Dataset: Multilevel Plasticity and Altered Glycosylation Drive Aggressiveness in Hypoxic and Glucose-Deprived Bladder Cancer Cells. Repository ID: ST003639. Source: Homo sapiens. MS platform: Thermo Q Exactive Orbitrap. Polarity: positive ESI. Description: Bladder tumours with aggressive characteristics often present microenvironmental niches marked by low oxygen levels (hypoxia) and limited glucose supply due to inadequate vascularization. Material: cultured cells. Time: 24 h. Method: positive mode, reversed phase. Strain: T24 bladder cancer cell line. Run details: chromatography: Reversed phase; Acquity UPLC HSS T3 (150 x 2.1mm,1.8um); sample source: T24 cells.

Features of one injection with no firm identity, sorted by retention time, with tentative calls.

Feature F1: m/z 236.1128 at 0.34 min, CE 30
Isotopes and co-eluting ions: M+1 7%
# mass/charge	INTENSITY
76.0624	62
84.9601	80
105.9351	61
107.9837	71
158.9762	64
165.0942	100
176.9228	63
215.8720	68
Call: Best ion formula, uncertain: C9H18NO6+. This scan alone may not settle the call. Much of the strong signal is not assigned to this ion.

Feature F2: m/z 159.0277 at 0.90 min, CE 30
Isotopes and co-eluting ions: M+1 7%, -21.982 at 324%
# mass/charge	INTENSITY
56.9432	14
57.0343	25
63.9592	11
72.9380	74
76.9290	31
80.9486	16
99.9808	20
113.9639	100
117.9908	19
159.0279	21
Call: Ion formula C5H4N4NaO+; adduct and structure open. Another ion of the same compound would help confirm this. Much of the strong signal is not assigned to this ion.

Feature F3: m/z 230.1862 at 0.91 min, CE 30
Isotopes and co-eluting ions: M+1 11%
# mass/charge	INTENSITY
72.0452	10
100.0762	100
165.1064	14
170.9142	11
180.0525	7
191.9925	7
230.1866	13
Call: By mass alone: 100.0762 C5H10NO+, 72.0452 C3H6NO+. Formula candidates: C11H24N3O2+ (score 0.33, explains 52%).

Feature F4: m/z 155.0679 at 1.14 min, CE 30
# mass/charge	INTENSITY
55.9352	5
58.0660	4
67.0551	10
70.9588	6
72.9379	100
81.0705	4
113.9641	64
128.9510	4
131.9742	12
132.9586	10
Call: Ion formula C6H12NaO3+; adduct and structure open. Another ion of the same compound would help confirm this. Much of the strong signal is not assigned to this ion. The spectrum may be mixed.

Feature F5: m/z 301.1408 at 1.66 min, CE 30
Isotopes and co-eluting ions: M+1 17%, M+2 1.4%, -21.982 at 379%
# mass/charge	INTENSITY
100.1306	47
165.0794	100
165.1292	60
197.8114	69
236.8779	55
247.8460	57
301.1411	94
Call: Ion formula C16H22NaO4+; adduct and structure open. Another ion of the same compound would help confirm this. Much of the strong signal is not assigned to this ion.

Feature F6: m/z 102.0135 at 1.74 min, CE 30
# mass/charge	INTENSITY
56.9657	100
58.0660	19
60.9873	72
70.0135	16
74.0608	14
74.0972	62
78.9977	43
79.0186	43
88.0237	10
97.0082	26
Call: Not annotated. The spectrum may be mixed.

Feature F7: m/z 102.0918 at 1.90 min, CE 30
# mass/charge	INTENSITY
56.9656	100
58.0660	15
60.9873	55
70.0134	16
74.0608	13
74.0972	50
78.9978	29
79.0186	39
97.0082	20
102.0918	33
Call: Best ion formula, uncertain: C5H12NO+. The call may need more than this one scan. The spectrum may be mixed.

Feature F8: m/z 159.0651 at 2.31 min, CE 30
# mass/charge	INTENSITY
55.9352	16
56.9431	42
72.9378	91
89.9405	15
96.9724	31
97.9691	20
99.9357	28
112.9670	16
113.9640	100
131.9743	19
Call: Reads as inorganic or metal-containing ion. This scan alone may not settle the call. The spectrum may be mixed.

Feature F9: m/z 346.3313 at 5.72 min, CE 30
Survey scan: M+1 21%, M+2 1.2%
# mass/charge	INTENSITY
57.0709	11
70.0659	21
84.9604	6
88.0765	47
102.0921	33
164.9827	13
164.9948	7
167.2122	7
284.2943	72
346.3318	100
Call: Best ion formula, uncertain: C20H44NO3+. The call may need more than this one scan.
Peak formulas, by exact mass: 346.3318 precursor | 102.0921 C5H12NO+ | 88.0765 C4H10NO+ | 70.0659 C4H8N+ | 57.0709 C4H9+

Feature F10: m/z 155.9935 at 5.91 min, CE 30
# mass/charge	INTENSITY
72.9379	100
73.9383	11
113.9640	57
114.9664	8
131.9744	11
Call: Reads as inorganic or metal-containing ion. The spectrum may be mixed.

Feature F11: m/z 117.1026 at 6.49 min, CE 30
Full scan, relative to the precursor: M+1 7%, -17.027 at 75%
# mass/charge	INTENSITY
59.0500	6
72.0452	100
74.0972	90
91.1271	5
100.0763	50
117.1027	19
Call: Likely 1,1-diethylurea, CCN(CC)C(N)=O (C5H12N2O, [M+H]+). Likely class: Organic carbonic acids and derivatives.
Structure candidates for C5H12N2O [M+H]+, most likely first: 1,1-diethylurea, CCN(CC)C(N)=O 75% | something else 25%
Peak formulas, by exact mass: 117.1027 precursor | 100.0763 C5H10NO+ (NH3 lost) | 74.0972 C4H12N+ (HNCO lost) | 72.0452 C3H6NO+ (C2H7N lost) | 59.0500 C3H7O+ (C2H6N2 lost)

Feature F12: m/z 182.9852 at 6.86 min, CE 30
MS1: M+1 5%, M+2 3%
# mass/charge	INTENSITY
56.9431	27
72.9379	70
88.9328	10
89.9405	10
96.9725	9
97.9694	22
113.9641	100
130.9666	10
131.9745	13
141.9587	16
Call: Reads as inorganic or metal-containing ion.

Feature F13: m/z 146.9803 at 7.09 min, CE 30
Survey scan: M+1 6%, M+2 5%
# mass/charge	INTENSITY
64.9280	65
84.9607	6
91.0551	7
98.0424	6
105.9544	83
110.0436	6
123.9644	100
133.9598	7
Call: Reads as inorganic or metal-containing ion.

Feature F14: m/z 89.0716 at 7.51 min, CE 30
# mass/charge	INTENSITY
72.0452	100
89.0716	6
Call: Ion C3H9N2O+, likely [M+H]+ of C3H8N2O; structure open. The spectrum may be mixed.
Structure candidates for C3H8N2O [M+H]+, most likely first: 1,1-Dimethylurea, CN(C)C(N)=O 7% | beta-alaninamide, NCCC(N)=O 7% | something else 86%
Peak formulas, by exact mass: 89.0716 precursor | 72.0452 C3H6NO+ (NH3 lost)

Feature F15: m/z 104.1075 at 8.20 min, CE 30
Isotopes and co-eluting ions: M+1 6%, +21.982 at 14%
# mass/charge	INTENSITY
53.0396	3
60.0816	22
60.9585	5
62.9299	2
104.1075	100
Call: Likely Choline, C[N+](C)(C)CCO (C5H14NO, [M]+). Likely class: Organonitrogen compounds. This scan alone may not settle the call.
Structure candidates for C5H14NO [M]+, most likely first: Choline, C[N+](C)(C)CCO 85% | something else 15%
Peak formulas, by exact mass: 104.1075 precursor | 60.0816 C3H10N+ protonated trimethylamine | 53.0396 C4H5+ (CH9NO lost)

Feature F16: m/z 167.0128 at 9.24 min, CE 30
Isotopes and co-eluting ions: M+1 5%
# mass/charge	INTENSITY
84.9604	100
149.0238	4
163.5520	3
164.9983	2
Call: Reads as inorganic or metal-containing ion. This scan alone may not settle the call.

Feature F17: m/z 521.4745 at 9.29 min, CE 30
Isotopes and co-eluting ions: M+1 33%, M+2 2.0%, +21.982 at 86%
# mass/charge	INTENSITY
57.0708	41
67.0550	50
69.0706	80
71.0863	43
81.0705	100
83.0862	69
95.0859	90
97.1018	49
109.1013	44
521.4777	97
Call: By mass alone: 109.1013 C8H13+, 97.1018 C7H13+, 95.0859 C7H11+, 83.0862 C6H11+, 81.0705 C6H9+, 71.0863 C5H11+, 69.0706 C5H9+, 67.0550 C5H7+, 57.0708 C4H9+. Formula candidates: C34H65OS+ (score 0.44, explains 89%).

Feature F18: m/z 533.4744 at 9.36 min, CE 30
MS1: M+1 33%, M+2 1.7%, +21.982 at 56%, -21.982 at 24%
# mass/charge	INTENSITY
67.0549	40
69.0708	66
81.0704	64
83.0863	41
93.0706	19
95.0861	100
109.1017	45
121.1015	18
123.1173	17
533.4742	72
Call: By mass alone: 123.1173 C9H15+, 121.1015 C9H13+, 109.1017 C8H13+, 95.0861 C7H11+, 93.0706 C7H9+, 83.0863 C6H11+, 81.0704 C6H9+, 69.0708 C5H9+, 67.0549 C5H7+. Formula candidates: C35H65OS+ (score 0.42, explains 75%).

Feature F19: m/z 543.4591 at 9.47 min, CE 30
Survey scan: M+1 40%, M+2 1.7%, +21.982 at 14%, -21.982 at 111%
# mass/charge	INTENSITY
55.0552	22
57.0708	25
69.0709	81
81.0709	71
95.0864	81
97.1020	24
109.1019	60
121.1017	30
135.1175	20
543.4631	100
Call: By mass alone: 135.1175 C10H15+, 121.1017 C9H13+, 109.1019 C8H13+, 97.1020 C7H13+, 95.0864 C7H11+, 81.0709 C6H9+, 57.0708 C4H9+.

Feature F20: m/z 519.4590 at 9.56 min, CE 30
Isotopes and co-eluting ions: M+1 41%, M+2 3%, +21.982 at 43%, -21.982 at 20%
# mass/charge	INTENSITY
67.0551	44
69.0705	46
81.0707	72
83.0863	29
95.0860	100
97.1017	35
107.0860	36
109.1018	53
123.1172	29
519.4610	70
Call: By mass alone: 123.1172 C9H15+, 109.1018 C8H13+, 107.0860 C8H11+, 97.1017 C7H13+, 95.0860 C7H11+, 83.0863 C6H11+, 81.0707 C6H9+, 69.0705 C5H9+, 67.0551 C5H7+. Formula candidates: C34H63OS+ (score 0.17, explains 91%).

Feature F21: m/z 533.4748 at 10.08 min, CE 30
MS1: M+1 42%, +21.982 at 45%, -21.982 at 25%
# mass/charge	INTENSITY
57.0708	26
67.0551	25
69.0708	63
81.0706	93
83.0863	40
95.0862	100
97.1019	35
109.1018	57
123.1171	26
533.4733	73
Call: By mass alone: 123.1171 C9H15+, 109.1018 C8H13+, 97.1019 C7H13+, 95.0862 C7H11+, 83.0863 C6H11+, 81.0706 C6H9+, 69.0708 C5H9+, 67.0551 C5H7+, 57.0708 C4H9+. Formula candidates: C35H65OS+ (score 0.40, explains 94%).

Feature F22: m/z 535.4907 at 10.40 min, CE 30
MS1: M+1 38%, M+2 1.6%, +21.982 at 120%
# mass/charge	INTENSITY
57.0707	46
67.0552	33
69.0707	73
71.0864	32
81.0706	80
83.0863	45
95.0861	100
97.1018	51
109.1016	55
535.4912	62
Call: By mass alone: 109.1016 C8H13+, 97.1018 C7H13+, 95.0861 C7H11+, 83.0863 C6H11+, 81.0706 C6H9+, 71.0864 C5H11+, 69.0707 C5H9+, 67.0552 C5H7+, 57.0707 C4H9+. Formula candidates: C35H67OS+ (score 0.42, explains 98%).

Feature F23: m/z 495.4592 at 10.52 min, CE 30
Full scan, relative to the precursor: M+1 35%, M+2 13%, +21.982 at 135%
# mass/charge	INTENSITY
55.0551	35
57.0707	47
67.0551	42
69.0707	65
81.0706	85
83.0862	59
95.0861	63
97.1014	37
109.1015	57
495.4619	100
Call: Best ion formula, uncertain: C32H63OS+.
Peak formulas, by exact mass: 495.4619 precursor | 109.1015 C8H13+ | 97.1014 C7H13+ | 95.0861 C7H11+ | 83.0862 C6H11+ | 81.0706 C6H9+ | 69.0707 C5H9+ | 67.0551 C5H7+ | 57.0707 C4H9+ | 55.0551 C4H7+

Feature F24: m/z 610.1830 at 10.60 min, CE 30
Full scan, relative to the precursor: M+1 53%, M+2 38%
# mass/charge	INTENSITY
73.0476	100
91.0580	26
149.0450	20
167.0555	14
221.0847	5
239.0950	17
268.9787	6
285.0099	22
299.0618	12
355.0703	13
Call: Reads as siloxane background ion.

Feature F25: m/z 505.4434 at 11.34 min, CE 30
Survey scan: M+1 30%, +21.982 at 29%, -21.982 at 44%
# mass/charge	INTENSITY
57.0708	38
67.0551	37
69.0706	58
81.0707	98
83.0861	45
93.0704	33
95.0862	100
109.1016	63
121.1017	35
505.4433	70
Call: By mass alone: 121.1017 C9H13+, 109.1016 C8H13+, 95.0862 C7H11+, 93.0704 C7H9+, 83.0861 C6H11+, 81.0707 C6H9+, 69.0706 C5H9+, 67.0551 C5H7+, 57.0708 C4H9+. Formula candidates: C33H61OS+ (score 0.40, explains 97%).

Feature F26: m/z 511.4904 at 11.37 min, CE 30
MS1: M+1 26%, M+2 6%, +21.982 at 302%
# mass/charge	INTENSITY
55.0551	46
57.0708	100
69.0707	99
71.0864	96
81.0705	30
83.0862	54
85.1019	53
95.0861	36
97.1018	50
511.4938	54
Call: Best ion formula, uncertain: C33H67OS+.
Peak formulas, by exact mass: 511.4938 precursor | 97.1018 C7H13+ | 95.0861 C7H11+ | 85.1019 C6H13+ | 83.0862 C6H11+ | 81.0705 C6H9+ | 71.0864 C5H11+ | 69.0707 C5H9+ | 57.0708 C4H9+ | 55.0551 C4H7+

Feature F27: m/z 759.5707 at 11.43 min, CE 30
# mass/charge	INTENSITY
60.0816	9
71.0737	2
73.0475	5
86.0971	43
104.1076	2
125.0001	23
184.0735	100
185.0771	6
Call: Likely the lipid PC 34:2 (C42H80NO8P, [M+H]+). What was isolated is the M+1 isotope of that ion.

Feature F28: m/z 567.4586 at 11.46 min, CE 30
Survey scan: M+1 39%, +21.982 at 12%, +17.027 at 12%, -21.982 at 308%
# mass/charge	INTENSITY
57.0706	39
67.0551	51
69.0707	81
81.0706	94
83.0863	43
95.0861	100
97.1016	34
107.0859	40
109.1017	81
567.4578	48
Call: By mass alone: 109.1017 C8H13+, 107.0859 C8H11+, 97.1016 C7H13+, 95.0861 C7H11+, 83.0863 C6H11+, 81.0706 C6H9+, 69.0707 C5H9+, 67.0551 C5H7+, 57.0706 C4H9+.

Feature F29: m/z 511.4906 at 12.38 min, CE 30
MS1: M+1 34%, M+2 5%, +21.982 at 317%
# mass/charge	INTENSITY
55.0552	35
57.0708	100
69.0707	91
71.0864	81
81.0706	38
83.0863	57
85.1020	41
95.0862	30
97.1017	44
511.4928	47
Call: Best ion formula, uncertain: C33H67OS+.
Peak formulas, by exact mass: 511.4928 precursor | 97.1017 C7H13+ | 95.0862 C7H11+ | 85.1020 C6H13+ | 83.0863 C6H11+ | 81.0706 C6H9+ | 71.0864 C5H11+ | 69.0707 C5H9+ | 57.0708 C4H9+ | 55.0552 C4H7+

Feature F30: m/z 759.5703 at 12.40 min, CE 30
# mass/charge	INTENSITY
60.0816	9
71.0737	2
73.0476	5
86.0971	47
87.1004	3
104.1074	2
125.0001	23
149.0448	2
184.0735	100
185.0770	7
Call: A weak lead: PC 34:2, C42H80NO8P, [M+H]+. What was isolated is the M+1 isotope of that ion.

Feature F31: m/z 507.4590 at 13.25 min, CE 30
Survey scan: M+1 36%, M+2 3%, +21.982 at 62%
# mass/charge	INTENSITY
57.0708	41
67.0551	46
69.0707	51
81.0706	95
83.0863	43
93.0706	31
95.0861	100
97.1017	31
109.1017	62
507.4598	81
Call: Formula candidates: C33H63OS+ (score 0.52, explains 100%). If C33H63OS+: peaks explained: 109.1017 C8H13+, 97.1017 C7H13+, 95.0861 C7H11+, 93.0706 C7H9+, 83.0863 C6H11+, 81.0706 C6H9+, 69.0707 C5H9+, 67.0551 C5H7+, 57.0708 C4H9+.

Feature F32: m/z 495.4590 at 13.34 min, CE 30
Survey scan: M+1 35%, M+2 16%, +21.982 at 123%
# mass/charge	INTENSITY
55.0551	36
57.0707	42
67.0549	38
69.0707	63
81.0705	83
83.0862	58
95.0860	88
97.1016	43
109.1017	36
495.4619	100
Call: Best ion formula, uncertain: C32H63OS+.
Peak formulas, by exact mass: 495.4619 precursor | 109.1017 C8H13+ | 97.1016 C7H13+ | 95.0860 C7H11+ | 83.0862 C6H11+ | 81.0705 C6H9+ | 69.0707 C5H9+ | 67.0549 C5H7+ | 57.0707 C4H9+ | 55.0551 C4H7+

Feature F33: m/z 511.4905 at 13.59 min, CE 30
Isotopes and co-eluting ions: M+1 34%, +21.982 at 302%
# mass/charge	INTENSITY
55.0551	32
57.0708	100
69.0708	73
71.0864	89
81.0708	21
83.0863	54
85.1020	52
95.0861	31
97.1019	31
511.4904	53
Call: Best ion formula, uncertain: C33H67OS+.
Peak formulas, by exact mass: 511.4904 precursor | 97.1019 C7H13+ | 95.0861 C7H11+ | 85.1020 C6H13+ | 83.0863 C6H11+ | 81.0708 C6H9+ | 71.0864 C5H11+ | 69.0708 C5H9+ | 57.0708 C4H9+ | 55.0551 C4H7+

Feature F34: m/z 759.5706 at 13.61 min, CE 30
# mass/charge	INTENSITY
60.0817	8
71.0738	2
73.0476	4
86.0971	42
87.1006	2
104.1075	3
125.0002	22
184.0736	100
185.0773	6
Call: A weak lead: PC 34:2, C42H80NO8P, [M+H]+. What was isolated is the M+1 isotope of that ion.
